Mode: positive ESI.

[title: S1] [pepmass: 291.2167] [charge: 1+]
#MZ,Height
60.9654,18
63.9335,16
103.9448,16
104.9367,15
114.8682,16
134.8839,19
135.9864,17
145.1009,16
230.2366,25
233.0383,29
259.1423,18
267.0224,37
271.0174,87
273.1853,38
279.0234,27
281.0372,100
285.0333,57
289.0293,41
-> Tentative composition C15H31O5+. Another ion of the same compound would help confirm this. Retention time: 403 s.

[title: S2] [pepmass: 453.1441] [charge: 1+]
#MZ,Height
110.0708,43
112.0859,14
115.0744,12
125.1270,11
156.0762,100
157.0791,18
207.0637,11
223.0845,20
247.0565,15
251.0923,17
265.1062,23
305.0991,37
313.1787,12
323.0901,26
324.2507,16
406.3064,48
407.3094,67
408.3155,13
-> Fragment formulas: 156.0762 C6H10N3O2+, 110.0708 C5H8N3+. Tentative composition C19H25N4O7S+. Retention time: 405 s.
Possible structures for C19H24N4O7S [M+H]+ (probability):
- CCS(=O)(=O)c1ccc(O)c(NC(=O)CCCC(=O)NC(Cc2cnc[nH]2)C(=O)O)c1 (in silico) 11%
- something else 89%

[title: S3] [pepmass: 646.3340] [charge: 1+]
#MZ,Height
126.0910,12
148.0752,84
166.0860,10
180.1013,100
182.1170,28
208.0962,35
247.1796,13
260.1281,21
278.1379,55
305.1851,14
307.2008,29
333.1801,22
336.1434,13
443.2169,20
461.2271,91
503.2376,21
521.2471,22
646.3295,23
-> Low-mass fragments fit 166.0860 C9H12NO2+, 126.0910 C7H12NO+. Candidate ion formulas, none certain: C33H48N3O10+ (93% of fragment height). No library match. Retention time: 411 s.

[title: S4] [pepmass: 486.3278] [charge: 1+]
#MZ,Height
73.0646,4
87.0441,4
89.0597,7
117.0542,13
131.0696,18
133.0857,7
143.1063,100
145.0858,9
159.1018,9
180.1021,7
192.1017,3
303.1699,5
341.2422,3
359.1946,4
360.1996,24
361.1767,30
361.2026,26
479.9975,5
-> C22H48NO10+; most likely C22H44O10 as [M+NH4]+. No structure assigned. This scan alone may not settle the call. Retention time: 412 s.
Possible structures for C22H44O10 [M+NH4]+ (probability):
- CCCCCC(=O)OCCOCCOCCOCCOCCOCCOCCOCCO 46%
- something else 54%

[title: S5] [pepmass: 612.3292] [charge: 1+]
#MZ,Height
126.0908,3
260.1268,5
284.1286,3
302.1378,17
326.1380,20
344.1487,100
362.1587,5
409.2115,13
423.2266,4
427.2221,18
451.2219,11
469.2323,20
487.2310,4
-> Candidate ion formulas, none certain: C33H46N3O8+ (92% of fragment height). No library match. Retention time: 420 s.

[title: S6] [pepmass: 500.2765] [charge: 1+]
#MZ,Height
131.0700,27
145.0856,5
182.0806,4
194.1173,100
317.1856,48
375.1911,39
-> Fragment formulas: 317.1856 C18H25N2O3+, 194.1173 C11H16NO2+, 145.0856 C7H13O3+, 131.0700 C6H11O3+. Tentative composition C27H38N3O6+. Retention time: 422 s.

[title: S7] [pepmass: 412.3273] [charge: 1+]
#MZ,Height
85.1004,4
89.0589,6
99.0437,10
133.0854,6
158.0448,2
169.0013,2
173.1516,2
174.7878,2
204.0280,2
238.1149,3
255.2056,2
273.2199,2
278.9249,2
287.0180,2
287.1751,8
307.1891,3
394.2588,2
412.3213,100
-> Low-mass fragments fit 133.0854 C6H13O3+, 99.0437 C5H7O2+, 89.0589 C4H9O2+. Possible markers: 133.0854 (polyethylene glycol unit), 89.0589 (polyethylene glycol unit). Formula: undetermined. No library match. Retention time: 432 s.

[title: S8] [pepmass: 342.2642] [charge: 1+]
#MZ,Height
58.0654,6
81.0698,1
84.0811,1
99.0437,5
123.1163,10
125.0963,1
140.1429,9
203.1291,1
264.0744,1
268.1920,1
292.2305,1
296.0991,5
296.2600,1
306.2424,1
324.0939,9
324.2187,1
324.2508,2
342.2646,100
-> Losses from the precursor: H2O to 324.2508. Low-mass fragments fit 140.1429 C9H18N+, 123.1163 C9H15+, 58.0654 C3H8N+. Formula: undetermined. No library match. Retention time: 433 s.

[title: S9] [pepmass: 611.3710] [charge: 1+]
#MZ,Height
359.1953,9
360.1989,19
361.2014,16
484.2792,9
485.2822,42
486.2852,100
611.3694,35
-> Tentative composition C35H56KO6+. Another ion of the same compound would help confirm this. Much of the strong signal is not assigned to this ion. Retention time: 435 s.

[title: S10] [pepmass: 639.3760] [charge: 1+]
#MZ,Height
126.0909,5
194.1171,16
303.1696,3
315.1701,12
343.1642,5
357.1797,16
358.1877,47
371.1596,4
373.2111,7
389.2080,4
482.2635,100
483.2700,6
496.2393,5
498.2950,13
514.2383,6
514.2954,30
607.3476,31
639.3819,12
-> Losses from the precursor: CH4O to 607.3476. C35H51N4O7+; most likely C35H50N4O7 as [M+H]+. No structure assigned. This scan alone may not settle the call. Retention time: 447 s.

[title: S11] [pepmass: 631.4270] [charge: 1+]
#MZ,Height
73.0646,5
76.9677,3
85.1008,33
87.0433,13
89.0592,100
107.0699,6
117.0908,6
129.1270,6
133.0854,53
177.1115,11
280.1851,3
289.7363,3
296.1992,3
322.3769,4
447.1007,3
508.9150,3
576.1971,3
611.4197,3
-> Main product ions: 133.0854 C6H13O3+, 89.0592 C4H9O2+, 85.1008 C6H13+. Tentatively CCCCCCOCCOCCOCCOCCOCCOCCOCCOCCOCCOCCOCCOCCO (C30H62O13, [M+H]+). Retention time: 453 s.
Possible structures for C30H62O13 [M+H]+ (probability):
- CCCCCCOCCOCCOCCOCCOCCOCCOCCOCCOCCOCCOCCOCCO 53%
- something else 47%

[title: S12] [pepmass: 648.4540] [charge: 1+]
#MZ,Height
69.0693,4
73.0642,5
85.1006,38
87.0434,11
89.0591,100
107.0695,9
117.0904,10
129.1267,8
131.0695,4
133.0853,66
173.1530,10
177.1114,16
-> Tentatively CCCCCCOCCOCCOCCOCCOCCOCCOCCOCCOCCOCCOCCOCCO (C30H62O13, [M+NH4]+). Retention time: 455 s.
Possible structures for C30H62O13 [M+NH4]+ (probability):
- CCCCCCOCCOCCOCCOCCOCCOCCOCCOCCOCCOCCOCCOCCO 53%
- CCC(C)CCOCCOCCOCCOCCOCCOCCOCCOCCOCCOCCOCCOCCO (in silico) 3%
- something else 44%

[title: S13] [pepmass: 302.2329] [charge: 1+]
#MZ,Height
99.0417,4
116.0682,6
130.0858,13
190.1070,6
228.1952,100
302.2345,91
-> Low-mass fragments fit 130.0858 C6H12NO2+. Candidate ion formulas, none certain: C16H32NO4+ (68% of fragment height). Top candidate: [M+H]+ of C16H31NO4. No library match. Retention time: 458 s.

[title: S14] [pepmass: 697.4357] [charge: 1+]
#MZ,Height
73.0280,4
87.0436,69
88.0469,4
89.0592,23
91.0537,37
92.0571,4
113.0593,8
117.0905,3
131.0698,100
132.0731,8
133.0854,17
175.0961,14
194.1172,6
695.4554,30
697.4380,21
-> C32H66NaO14+; most likely C32H66O14 as [M+Na]+. No structure assigned. Another ion of the same compound would help confirm this. Retention time: 458 s.

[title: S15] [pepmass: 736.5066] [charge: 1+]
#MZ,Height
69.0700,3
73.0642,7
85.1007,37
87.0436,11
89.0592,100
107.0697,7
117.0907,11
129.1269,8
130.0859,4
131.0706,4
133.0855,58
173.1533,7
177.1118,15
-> C34H74NO15+; most likely C34H70O15 as [M+NH4]+. No structure assigned. Retention time: 459 s.
Possible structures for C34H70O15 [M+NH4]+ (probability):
- CCCCCCOCCOCCOCCOCCOCCOCCOCCOCCOCCOCCOCCOCCOCCOCCO (in silico) 16%
- something else 84%

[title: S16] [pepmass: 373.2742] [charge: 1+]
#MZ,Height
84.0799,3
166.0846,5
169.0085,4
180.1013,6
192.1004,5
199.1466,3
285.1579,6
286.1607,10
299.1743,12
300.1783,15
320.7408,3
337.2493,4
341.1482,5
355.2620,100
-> Losses from the precursor: H2O to 355.2620. C24H37O3+; most likely C24H36O3 as [M+H]+. No structure assigned. Retention time: 461 s.

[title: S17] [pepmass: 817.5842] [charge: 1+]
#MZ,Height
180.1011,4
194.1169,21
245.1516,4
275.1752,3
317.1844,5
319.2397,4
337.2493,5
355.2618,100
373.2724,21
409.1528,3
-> Tentative composition C48H81O10+. This spectrum alone may not be enough to confirm it. Retention time: 461 s.
Possible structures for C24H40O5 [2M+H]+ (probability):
- cholic acid, CC(CCC(=O)O)C1CCC2C3C(O)CC4CC(O)CCC4(C)C3CC(O)C12C 30%
- avicholic acid, CC(CCC(=O)O)C1C(O)CC2C3C(O)CC4CC(O)CCC4(C)C3CCC21C 3%
- something else 67%

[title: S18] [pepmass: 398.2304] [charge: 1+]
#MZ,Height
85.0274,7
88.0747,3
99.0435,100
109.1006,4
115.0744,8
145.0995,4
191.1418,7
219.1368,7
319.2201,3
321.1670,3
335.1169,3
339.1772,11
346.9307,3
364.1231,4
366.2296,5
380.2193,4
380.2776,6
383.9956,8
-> Candidate ion formulas, none certain: C17H37NO7P+ (42% of fragment height). Top candidate: [M+H]+ of C17H36NO7P. Assuming C17H37NO7P+: fragment formulas: 219.1368 C14H19O2+, 191.1418 C13H19O+, 115.0744 C6H11O2+, 109.1006 C8H13+, 99.0435 C5H7O2+, 85.0274 C4H5O2+. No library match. Retention time: 463 s.

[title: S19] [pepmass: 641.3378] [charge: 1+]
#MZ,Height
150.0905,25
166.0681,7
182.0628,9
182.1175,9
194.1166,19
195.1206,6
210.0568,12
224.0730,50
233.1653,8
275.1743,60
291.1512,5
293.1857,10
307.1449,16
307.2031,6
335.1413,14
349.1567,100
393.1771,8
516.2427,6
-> Fragment formulas: 275.1743 C16H23N2O2+, 224.0730 C11H14NO2S+, 150.0905 C9H12NO+. Tentative composition C34H49N4O6S+. Retention time: 468 s.

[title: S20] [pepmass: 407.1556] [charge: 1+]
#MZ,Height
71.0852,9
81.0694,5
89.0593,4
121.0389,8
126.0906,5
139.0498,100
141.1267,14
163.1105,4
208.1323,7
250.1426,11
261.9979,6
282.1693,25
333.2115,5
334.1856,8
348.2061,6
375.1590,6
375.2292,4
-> Tentative composition C17H27O11+. Another ion of the same compound would help confirm this. Retention time: 476 s.

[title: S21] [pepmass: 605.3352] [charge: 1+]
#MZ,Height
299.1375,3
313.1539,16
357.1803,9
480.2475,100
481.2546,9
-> Candidate ion formulas, none certain: C29H50N4NaO6S+ (100% of fragment height). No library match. Retention time: 477 s.

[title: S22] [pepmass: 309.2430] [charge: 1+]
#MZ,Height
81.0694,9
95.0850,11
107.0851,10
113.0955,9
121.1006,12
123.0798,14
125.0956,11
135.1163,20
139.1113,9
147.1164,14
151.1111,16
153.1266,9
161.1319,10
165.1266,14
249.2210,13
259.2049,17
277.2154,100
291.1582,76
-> Losses from the precursor: CH4O to 277.2154, C2H4O2 to 249.2210. Assigned ions: 277.2154 C18H29O2+, 259.2049 C18H27O+, 135.1163 C10H15+. C19H33O3+; most likely C19H32O3 as [M+H]+. No structure assigned. Retention time: 477 s.

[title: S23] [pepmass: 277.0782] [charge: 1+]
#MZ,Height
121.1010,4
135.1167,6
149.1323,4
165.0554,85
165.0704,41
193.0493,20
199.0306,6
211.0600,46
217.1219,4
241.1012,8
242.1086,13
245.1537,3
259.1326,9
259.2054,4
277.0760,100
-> Probably not a sample metabolite as such: calcium adduct ion, CaC10H21O4S+. Retention time: 482 s.

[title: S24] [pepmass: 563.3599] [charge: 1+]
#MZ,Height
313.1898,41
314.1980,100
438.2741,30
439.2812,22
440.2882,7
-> Candidate ion formulas, none certain: C33H47N4O4+ (88% of fragment height). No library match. Retention time: 483 s.

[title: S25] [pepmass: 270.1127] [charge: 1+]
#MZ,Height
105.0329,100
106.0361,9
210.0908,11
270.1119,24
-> Losses from the precursor: C2H4O2 to 210.0908. C16H16NO3+; most likely C16H15NO3 as [M+H]+. No structure assigned. Class: Organooxygen compounds. Retention time: 485 s.
Possible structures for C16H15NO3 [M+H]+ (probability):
- methyl 5-benzoyl-2,3-dihydro-1H-pyrrolizine-1-carboxylate, COC(=O)C1CCn2c(C(=O)c3ccccc3)ccc21 18%
- methyl 1-benzoyl-2,3-dihydropyrrolizine-1-carboxylate, COC(=O)C1(C(=O)c2ccccc2)CCn2cccc21 3%
- something else 79%

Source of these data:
Source given for the study: environmental samples
Acquired on: LTQ Orbitrap Elite
This injection: extract: PPL solid-phase extraction; material: seawater or river water; latitude and longitude as deposited: 32.55 N, 117.08 W; site: Tijuana River; setting: river water (Tijuana River); method: LC-MS/MS positive mode, LTQ Orbitrap Elite
Project: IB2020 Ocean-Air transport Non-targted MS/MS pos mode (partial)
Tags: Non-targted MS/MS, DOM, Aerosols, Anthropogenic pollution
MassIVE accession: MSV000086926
